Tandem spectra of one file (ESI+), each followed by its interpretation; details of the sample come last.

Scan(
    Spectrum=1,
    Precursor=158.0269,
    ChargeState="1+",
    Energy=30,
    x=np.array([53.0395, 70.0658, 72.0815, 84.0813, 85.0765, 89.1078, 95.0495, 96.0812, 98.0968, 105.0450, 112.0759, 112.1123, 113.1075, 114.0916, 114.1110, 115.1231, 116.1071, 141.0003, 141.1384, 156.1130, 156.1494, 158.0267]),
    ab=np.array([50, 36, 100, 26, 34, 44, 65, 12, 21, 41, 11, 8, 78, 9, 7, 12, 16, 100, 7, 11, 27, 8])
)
The ion is C6H8NO2S+. Some main peaks are unassigned, so the spectrum may be mixed. Retention 15.6 min.

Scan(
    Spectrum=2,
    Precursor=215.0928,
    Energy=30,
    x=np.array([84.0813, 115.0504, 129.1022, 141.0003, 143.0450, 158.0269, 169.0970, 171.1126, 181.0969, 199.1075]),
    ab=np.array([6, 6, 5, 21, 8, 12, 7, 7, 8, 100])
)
Low-mass fragments fit 84.0813 C5H10N+. No formula scored well. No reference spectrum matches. Retention 15.6 min.

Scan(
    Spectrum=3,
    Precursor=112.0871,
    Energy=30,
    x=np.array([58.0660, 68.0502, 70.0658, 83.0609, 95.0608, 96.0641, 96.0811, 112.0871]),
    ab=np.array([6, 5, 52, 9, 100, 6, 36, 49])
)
[M+H]+ of C5H9N3, probably Histamine, NCCc1c[nH]cn1. Estimated probability 0.79. Retention 15.6 min.
Candidates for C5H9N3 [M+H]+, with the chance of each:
- Histamine, NCCc1c[nH]cn1, p=79%
- not listed, p=21%
Fragment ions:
- 58.0660 = C3H8N+ loss of C2H2N2
- 68.0502 = C4H6N+ loss of CH4N2
- 70.0658 = C4H8N+ loss of CH2N2
- 83.0609 = C4H7N2+ loss of CH3N
- 95.0608 = C5H7N2+ loss of NH3
- 112.0871 = C5H10N3+ precursor

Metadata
Organism or sample type: Mus musculus gut microbiota
MS platform: Thermo Q Exactive Orbitrap
Treatment: 13C-inulin
Method: HILIC positive mode
Dose: 4 g/L
Material: culture medium of fecal microbiota
Time: 24 h
Sample: matrix: Media
Study: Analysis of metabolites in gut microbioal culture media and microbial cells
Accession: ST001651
